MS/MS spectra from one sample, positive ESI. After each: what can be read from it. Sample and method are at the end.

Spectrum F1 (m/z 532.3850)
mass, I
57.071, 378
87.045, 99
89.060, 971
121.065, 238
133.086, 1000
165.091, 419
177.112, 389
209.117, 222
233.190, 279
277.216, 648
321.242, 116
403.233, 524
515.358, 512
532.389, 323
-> Likely CC(C)(C)CC(C)(C)c1ccc(OCCOCCOCCOCCOCCOCCOCCO)cc1 (C28H50O8, [M+NH4]+). Retention time: 8.2 min.
Assigned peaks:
57.071: C4H9+ (*C(C)(C)C)
87.045: C4H7O2+
121.065: C8H9O+
165.091: C10H13O2+
277.216: C18H29O2+ (*CCOCCOc1ccc(C(C)(C)CC(C)(C)C)cc1)
403.233: C20H35O8+ (*c1ccc(OCCOCCOCCOCCOCCOCCOCCO)cc1)
515.358: C28H51O8+ loss of NH3
532.389: C28H54NO8+ (precursor)
Chance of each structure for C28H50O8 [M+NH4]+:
CC(C)(C)CC(C)(C)c1ccc(OCCOCCOCCOCCOCCOCCOCCO)cc1, p=0.79
none of these, p=0.21

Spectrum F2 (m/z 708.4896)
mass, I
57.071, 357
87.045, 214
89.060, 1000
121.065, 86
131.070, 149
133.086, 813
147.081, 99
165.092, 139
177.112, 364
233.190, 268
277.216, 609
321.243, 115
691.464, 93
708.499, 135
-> Tentatively Octoxynol-11, CC(C)(C)CC(C)(C)c1ccc(OCCOCCOCCOCCOCCOCCOCCOCCOCCOCCOCCO)cc1 (C36H66O12, [M+NH4]+). Retention time: 8.1 min.
Assigned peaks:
57.071: C4H9+
87.045: C4H7O2+
89.060: C4H9O2+
121.065: C8H9O+
131.070: C6H11O3+
133.086: C6H13O3+
147.081: C10H11O+
165.092: C10H13O2+
177.112: C8H17O4+
233.190: C16H25O+
277.216: C18H29O2+
321.243: C20H33O3+
691.464: C36H67O12+ loss of NH3
708.499: C36H70NO12+ (precursor)
Chance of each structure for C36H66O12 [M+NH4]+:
Octoxynol-11, CC(C)(C)CC(C)(C)c1ccc(OCCOCCOCCOCCOCCOCCOCCOCCOCCOCCOCCO)cc1, p=0.57
CCCCCCCCc1ccc(OCCOCCOCCOCCOCCOCCOCCOCCOCCOCCOCCO)cc1, p=0.08
none of these, p=0.35

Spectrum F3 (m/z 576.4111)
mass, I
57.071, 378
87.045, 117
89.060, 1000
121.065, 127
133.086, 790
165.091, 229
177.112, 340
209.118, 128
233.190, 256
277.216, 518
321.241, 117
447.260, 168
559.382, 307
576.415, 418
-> Tentatively Anapoe-X-114, CC(C)(C)CC(C)(C)c1ccc(OCCOCCOCCOCCOCCOCCOCCOCCO)cc1 (C30H54O9, [M+NH4]+). Retention time: 8.2 min.
Assigned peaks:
57.071: C4H9+
87.045: C4H7O2+
89.060: C4H9O2+
121.065: C8H9O+
133.086: C6H13O3+
165.091: C10H13O2+
177.112: C8H17O4+
209.118: C12H17O3+
233.190: C16H25O+
277.216: C18H29O2+
447.260: C22H39O9+ loss of C8H19N
576.415: C30H58NO9+ (precursor)
Chance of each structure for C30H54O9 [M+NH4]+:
Anapoe-X-114, CC(C)(C)CC(C)(C)c1ccc(OCCOCCOCCOCCOCCOCCOCCOCCO)cc1, p=0.54
CCCCCCCCc1ccc(OCCOCCOCCOCCOCCOCCOCCOCCO)cc1, p=0.11
none of these, p=0.35

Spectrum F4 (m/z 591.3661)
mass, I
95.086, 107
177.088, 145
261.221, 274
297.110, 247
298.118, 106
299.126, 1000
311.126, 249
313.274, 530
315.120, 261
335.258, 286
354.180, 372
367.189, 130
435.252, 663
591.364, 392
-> Ion formula probably C35H52NaO6+. Another ion of the same compound would help confirm this. Retention time: 8.2 min.
Assigned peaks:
95.086: C7H11+
297.110: C16H18NaO4+
299.126: C16H20NaO4+
311.126: C17H20NaO4+
315.120: C16H20NaO5+
367.189: C21H28NaO4+
435.252: C26H36NaO4+ loss of C9H16O2
591.364: C35H52NaO6+ (precursor)

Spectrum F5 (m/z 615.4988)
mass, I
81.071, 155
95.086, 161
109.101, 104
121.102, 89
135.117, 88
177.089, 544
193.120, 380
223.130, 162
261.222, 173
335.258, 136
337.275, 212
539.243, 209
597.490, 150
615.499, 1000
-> Composition C39H67O5+; not identified further. Retention time: 8.2 min.
Assigned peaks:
81.071: C6H9+
95.086: C7H11+
109.101: C8H13+
121.102: C9H13+
135.117: C10H15+
261.222: C18H29O+
337.275: C21H37O3+
597.490: C39H65O4+ loss of H2O
615.499: C39H67O5+ (precursor)

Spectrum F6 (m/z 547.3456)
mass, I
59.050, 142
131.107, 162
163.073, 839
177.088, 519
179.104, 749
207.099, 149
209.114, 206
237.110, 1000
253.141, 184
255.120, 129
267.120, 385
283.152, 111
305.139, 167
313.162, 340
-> Small ions: 59.050 C3H7O+. Retention time: 8.3 min.

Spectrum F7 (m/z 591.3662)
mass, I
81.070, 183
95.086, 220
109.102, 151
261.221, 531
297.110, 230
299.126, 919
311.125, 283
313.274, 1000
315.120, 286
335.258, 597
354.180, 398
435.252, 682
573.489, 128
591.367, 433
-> Composition C35H52NaO6+; not identified further. Another ion of the same compound would help confirm this. Retention time: 8.3 min.
Assigned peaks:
81.070: C6H9+
95.086: C7H11+
109.102: C8H13+
299.126: C16H20NaO4+
435.252: C26H36NaO4+ loss of C9H16O2
591.367: C35H52NaO6+ (precursor)

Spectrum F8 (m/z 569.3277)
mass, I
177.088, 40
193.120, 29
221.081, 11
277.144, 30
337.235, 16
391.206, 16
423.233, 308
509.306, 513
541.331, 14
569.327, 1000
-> Not annotated. Retention time: 8.2 min.

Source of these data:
Organism or sample type: Hypericum perforatum
Mass spectrometer: Orbitrap Fusion
Setting: botanical garden, adult live plants
Material: leaf
Project: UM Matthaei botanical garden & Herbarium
